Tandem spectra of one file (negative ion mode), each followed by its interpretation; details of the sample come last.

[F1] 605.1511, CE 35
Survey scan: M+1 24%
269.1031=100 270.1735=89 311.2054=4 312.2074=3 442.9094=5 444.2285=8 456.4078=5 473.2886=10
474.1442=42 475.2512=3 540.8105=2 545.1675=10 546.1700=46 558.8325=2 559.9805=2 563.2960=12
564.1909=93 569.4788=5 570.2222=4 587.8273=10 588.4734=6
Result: Best ion formula, uncertain: C28H29O15-. A better scan would help confirm this. Some main peaks are unassigned, so the spectrum may be mixed. tR 5498 s.

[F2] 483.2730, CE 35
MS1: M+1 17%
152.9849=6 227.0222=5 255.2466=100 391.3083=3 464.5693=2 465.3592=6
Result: Best ion formula, uncertain: C22H44O9P-. A better scan would help confirm this. Some main peaks are unassigned, so the spectrum may be mixed. tR 5511 s.

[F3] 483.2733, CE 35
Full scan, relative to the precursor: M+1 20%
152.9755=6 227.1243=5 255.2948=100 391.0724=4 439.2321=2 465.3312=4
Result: Best ion formula, uncertain: C22H44O9P-. Some main peaks are unassigned, so the spectrum may be mixed. tR 5514 s.

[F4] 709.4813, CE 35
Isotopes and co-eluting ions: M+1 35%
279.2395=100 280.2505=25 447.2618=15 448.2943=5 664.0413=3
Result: Best ion formula, uncertain: C40H70O8P-. A better scan would help confirm this. Some main peaks are unassigned, so the spectrum may be mixed. tR 5514 s.

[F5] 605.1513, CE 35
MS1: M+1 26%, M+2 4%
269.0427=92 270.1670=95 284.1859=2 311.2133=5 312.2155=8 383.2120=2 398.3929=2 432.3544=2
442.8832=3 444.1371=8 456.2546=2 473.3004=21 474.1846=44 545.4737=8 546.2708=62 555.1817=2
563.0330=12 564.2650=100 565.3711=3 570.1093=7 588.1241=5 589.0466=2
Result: Best ion formula, uncertain: C28H29O15-. A better scan would help confirm this. Some main peaks are unassigned, so the spectrum may be mixed. tR 5495 s.

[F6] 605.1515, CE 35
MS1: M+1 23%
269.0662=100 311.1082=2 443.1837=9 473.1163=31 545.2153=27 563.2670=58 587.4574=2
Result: Best ion formula, uncertain: C28H29O15-. A better scan would help confirm this. Some main peaks are unassigned, so the spectrum may be mixed. tR 5520 s.

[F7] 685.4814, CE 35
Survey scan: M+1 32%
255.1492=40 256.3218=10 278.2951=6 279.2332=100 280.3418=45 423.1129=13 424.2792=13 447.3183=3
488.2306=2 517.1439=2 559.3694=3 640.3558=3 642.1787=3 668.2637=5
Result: Likely CCCCCC=CCC=CCCCCCCCC(=O)OC(COC(=O)CCCCCCCCCCCCCCC)COP(=O)(O)OC or a close isomer (C38H71O8P, [M-H]-). tR 5536 s.

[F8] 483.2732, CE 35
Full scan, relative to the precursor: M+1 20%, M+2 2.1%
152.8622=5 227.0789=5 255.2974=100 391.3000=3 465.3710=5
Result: Best ion formula, uncertain: C22H44O9P-. A better scan would help confirm this. Some main peaks are unassigned, so the spectrum may be mixed. tR 5486 s.

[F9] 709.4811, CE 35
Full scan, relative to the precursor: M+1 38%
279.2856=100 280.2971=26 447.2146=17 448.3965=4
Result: Best ion formula, uncertain: C40H70O8P-. A better scan would help confirm this. Some main peaks are unassigned, so the spectrum may be mixed. tR 5542 s.

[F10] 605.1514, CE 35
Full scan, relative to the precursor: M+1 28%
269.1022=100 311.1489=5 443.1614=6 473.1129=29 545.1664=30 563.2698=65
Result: Best ion formula, uncertain: C28H29O15-. A better scan would help confirm this. tR 5491 s.

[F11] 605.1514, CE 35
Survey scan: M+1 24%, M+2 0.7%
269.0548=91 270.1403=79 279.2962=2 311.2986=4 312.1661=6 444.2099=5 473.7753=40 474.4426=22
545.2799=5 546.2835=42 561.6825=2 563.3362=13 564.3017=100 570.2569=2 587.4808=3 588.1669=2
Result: Best ion formula, uncertain: C28H29O15-. A better scan would help confirm this. Some main peaks are unassigned, so the spectrum may be mixed. tR 5524 s.

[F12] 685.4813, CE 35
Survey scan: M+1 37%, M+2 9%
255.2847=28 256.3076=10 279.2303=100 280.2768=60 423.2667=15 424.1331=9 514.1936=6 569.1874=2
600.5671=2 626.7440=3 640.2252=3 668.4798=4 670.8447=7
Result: Best ion formula, uncertain: C38H70O8P-. A better scan would help confirm this. tR 5508 s.

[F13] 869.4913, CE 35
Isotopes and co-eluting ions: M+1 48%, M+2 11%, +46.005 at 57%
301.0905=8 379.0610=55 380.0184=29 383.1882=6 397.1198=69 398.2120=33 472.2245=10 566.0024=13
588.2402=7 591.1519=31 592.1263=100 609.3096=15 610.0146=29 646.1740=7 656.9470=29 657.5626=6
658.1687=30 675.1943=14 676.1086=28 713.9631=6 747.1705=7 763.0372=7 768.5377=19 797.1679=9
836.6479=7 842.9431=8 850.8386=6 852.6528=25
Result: Best ion formula, uncertain: C45H73O16-. A better scan would help confirm this. Some main peaks are unassigned, so the spectrum may be mixed. tR 5486 s.

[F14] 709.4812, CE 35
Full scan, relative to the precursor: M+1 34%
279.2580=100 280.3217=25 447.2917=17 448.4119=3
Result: Best ion formula, uncertain: C40H70O8P-. A better scan would help confirm this. Some main peaks are unassigned, so the spectrum may be mixed. tR 5538 s.

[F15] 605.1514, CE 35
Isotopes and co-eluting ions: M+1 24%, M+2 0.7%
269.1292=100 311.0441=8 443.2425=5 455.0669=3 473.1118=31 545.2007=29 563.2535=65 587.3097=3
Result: Best ion formula, uncertain: C28H29O15-. A better scan would help confirm this. Some main peaks are unassigned, so the spectrum may be mixed. tR 5523 s.

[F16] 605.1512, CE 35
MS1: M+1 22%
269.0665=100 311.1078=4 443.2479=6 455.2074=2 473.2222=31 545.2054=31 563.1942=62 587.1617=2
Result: Best ion formula, uncertain: C28H29O15-. A better scan would help confirm this. Some main peaks are unassigned, so the spectrum may be mixed. tR 5488 s.

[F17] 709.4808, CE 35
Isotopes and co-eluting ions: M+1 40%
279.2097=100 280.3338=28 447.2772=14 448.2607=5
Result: [M-H]- of C40H71O8P; a weak lead is CCCCCC=CCC=CCCCCCCCC(=O)OCC(COP(=O)(O)OC)OC(=O)CCCCCCCC=CCC=CCCCCC or something close to it. A better scan would help confirm this. tR 5488 s.
Possible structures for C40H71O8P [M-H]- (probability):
  0.12 CCCCCC=CCC=CCCCCCCCC(=O)OCC(COP(=O)(O)OC)OC(=O)CCCCCCCC=CCC=CCCCCC
  0.07 CCCCC=CCC=CCCCCCCCC(=O)OCC(COP(=O)(O)OCC)OC(=O)CCCCCCCC=CCC=CCCCCC
  0.03 CCCC=CCC=CCCCCCCCC(=O)OCC(COP(=O)(O)OCCC)OC(=O)CCCCCCCC=CCC=CCCCCC
  0.78 something else

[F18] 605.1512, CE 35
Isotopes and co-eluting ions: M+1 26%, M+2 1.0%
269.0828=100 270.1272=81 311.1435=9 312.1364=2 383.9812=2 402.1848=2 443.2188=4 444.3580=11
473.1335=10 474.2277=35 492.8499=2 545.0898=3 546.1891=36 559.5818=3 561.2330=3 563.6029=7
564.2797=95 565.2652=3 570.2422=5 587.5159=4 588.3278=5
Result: Main product ions: 311.1435 C23H19O-, 269.0828 C16H13O4-. Best ion formula, uncertain: C28H29O15-. tR 5502 s.

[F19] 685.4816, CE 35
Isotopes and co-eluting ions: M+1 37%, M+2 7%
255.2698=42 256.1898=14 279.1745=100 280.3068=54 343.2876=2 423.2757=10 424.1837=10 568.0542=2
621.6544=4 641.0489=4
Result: Likely CCCCCC=CCC=CCCCCCCCC(=O)OC(COC(=O)CCCCCCCCCCCCCCC)COP(=O)(O)OC or a close isomer (C38H71O8P, [M-H]-). A better scan would help confirm this. tR 5505 s.
Possible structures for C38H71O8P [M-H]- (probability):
  0.07 CCCCCC=CCC=CCCCCCCCC(=O)OC(COC(=O)CCCCCCCCCCCCCCC)COP(=O)(O)OC
  0.93 something else

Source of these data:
Listed for the study as a whole: Petroselinum crispum, blank sample
Instrument: LTQ-FT (Thermo Fisher Scientific)
Sample metadata: tissue: shoot; organism: Petroselinum crispum; cultivar: Paramount
Project: LC-MS analysis of parsley
